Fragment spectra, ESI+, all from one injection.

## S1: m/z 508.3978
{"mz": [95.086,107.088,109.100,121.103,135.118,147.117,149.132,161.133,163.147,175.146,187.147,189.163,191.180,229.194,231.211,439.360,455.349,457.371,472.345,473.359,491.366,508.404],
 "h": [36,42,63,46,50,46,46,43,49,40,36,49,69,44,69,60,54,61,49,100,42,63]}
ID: Mass differences fit H2O + NH3 to 473.359. Small ions: 163.147 C12H19+, 109.100 C8H13+. No formula scored well. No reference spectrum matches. RT 497 s.

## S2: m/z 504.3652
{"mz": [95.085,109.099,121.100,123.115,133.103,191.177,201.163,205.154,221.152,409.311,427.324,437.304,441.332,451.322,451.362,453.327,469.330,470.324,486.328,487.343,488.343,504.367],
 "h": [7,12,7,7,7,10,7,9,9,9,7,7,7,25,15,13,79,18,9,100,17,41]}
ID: Ion formula C30H50NO5+; adduct and structure open. This scan alone may not settle the call. RT 509 s.

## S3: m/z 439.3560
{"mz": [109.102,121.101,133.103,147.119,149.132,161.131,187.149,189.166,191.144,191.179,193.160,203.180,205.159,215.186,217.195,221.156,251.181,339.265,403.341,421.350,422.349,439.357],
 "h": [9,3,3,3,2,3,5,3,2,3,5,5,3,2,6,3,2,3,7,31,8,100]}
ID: Small ions: 161.131 C12H17+. No formula scored well. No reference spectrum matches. RT 496 s.

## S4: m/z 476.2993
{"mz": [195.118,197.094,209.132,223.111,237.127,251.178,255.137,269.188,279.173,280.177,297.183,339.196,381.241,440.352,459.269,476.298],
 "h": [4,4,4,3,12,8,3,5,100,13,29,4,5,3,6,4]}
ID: Likely formula C27H38O6 ([M+NH4]+, ion C27H42NO6+). Much of the strong signal is not assigned to this ion. RT 507 s.

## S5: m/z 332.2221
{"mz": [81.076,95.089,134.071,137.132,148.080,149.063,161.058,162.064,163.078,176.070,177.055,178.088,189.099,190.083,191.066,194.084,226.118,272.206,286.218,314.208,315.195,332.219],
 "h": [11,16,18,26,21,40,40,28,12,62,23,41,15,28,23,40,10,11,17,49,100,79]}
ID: Mass differences fit NH3 to 315.195. Best ion formula, uncertain: C20H30NO3+. This scan alone may not settle the call. RT 497 s.

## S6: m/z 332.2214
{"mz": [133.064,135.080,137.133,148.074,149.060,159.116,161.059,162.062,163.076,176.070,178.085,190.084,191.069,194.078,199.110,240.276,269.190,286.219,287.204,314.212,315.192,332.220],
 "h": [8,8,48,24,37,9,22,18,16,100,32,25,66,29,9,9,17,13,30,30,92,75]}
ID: Best ion formula, uncertain: C20H30NO3+. This scan alone may not settle the call. Estimated probability 0.80. RT 496 s.

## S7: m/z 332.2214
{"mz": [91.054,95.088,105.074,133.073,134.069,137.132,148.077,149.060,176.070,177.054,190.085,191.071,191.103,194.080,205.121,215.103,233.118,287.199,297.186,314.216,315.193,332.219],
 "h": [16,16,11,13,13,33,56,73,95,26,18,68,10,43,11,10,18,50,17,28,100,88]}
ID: Mass differences fit CH3NO to 287.199. Best ion formula, uncertain: C20H30NO3+. This scan alone may not settle the call. Estimated probability 0.71. RT 497 s.

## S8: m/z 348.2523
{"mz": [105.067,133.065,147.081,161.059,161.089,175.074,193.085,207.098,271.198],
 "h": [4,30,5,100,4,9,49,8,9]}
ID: Tentative formulas, best first: C21H34NO3+ (41% of fragment height). The first would be C21H33NO3 as [M+H]+. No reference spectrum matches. RT 499 s.

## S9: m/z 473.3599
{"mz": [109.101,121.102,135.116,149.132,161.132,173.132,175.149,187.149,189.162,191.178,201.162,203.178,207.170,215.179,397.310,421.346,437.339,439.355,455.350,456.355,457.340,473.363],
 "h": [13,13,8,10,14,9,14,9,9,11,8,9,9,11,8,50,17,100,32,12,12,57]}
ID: Mass differences fit H2O to 455.350, 2 H2O to 437.339. Small ions: 173.132 C13H17+, 161.132 C12H17+, 135.116 C10H15+, 109.101 C8H13+. No formula scored well. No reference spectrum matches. RT 501 s.

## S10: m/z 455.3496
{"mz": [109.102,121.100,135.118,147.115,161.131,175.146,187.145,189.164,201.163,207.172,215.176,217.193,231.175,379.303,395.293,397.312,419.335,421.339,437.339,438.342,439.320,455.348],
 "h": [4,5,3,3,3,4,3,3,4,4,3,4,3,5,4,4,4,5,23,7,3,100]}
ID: Mass differences fit H2O to 437.339. Ion formula C30H47O3+; adduct and structure open. Possibly formed in the source. RT 510 s.

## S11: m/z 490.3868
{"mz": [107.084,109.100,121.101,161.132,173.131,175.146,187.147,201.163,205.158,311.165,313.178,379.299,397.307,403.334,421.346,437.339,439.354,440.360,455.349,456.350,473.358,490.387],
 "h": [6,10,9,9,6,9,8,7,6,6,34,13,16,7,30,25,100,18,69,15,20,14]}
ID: Mass differences fit H2O + NH3 to 455.349. Ion formula C30H52NO4+; adduct and structure open. RT 509 s.

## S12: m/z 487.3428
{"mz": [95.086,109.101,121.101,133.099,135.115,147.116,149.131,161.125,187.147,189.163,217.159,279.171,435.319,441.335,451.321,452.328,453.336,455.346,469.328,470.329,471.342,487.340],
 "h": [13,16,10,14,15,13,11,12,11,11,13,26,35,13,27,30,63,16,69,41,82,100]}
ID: Mass differences fit 2 H2O to 451.321, CH2O2 to 441.335. Small ions: 147.116 C11H15+, 109.101 C8H13+, 95.086 C7H11+. No formula scored well. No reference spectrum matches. RT 508 s.

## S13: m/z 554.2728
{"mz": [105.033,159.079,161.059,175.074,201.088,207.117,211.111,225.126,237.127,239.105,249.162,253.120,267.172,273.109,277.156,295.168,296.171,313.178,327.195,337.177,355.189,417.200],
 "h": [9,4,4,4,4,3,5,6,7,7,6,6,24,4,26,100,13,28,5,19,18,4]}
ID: Likely formula C31H36O8 ([M+NH4]+, ion C31H40NO8+). Likely class: Prenol lipids. Estimated probability 0.82. RT 506 s.

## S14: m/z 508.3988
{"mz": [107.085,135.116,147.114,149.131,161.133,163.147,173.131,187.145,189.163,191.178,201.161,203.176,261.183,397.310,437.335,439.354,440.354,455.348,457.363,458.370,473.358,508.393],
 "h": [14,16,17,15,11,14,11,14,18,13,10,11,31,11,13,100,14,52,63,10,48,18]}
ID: Likely formula C30H50O5 ([M+NH4]+, ion C30H54NO5+). RT 506 s.

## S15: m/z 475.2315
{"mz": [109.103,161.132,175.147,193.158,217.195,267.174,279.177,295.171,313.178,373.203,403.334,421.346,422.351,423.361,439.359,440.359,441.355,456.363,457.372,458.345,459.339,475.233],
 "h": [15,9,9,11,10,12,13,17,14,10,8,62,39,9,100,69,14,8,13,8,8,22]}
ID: Mass differences fit C6H10O5 to 313.178. Small ions: 161.132 C12H17+. No formula scored well. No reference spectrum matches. RT 497 s.

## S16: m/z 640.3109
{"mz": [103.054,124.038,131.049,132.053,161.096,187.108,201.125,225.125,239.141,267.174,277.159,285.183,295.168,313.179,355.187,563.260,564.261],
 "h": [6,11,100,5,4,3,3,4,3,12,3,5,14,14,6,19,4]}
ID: Small ions: 124.038 C6H6NO2+, 103.054 C8H7+. No formula scored well. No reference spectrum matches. RT 508 s.

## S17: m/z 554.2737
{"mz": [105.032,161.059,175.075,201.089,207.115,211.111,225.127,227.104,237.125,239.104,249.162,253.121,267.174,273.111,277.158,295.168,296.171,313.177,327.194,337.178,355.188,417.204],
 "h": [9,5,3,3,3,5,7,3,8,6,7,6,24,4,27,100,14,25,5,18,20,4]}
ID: Likely formula C31H36O8 ([M+NH4]+, ion C31H40NO8+). Estimated probability 0.82. RT 507 s.

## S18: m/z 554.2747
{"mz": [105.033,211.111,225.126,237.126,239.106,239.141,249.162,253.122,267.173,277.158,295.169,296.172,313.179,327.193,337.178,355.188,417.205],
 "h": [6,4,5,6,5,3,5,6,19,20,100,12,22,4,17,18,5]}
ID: Likely formula C31H36O8 ([M+NH4]+, ion C31H40NO8+). RT 509 s.

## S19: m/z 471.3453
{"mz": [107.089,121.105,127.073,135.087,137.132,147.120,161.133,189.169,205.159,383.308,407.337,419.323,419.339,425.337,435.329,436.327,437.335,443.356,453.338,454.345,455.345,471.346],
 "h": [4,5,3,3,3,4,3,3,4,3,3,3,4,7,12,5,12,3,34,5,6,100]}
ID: Ion formula C30H47O4+; adduct and structure open. RT 496 s.

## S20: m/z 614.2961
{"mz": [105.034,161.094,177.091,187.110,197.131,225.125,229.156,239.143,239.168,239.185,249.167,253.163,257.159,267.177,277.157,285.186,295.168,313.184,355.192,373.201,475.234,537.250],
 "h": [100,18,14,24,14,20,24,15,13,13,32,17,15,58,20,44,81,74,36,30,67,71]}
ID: Ion formula C33H44NO10+; adduct and structure open. Estimated probability 0.92. RT 503 s.

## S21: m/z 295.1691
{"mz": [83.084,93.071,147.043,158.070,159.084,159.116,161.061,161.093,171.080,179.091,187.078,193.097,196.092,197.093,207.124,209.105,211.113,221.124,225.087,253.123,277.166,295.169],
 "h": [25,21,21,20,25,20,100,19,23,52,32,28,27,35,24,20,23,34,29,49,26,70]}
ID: Mass differences fit C3H6 to 253.123. Ion formula C20H23O2+; adduct and structure open. Possibly formed in the source. Much of the strong signal is not assigned to this ion. RT 504 s.

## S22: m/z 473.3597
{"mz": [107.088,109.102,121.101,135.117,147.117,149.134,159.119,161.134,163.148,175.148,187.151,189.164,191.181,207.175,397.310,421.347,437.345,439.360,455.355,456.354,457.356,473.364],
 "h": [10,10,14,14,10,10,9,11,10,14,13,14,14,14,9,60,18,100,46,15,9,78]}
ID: No formula scored well. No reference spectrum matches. RT 503 s.

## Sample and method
Organism or sample type: Euphorbia abdelkuri
Mass spectrometer: maXis
Method: LC-MS/MS reverse phase C18, ESI positive, qTOF maXis II
Setting: botanical garden greenhouse
Material: whole plant, pooled specimens
Extract: ethyl acetate then acetonitrile
Project: Metabolomic profiles of 43 Euphorbia species
Tags: Euphorbia, LC-MS
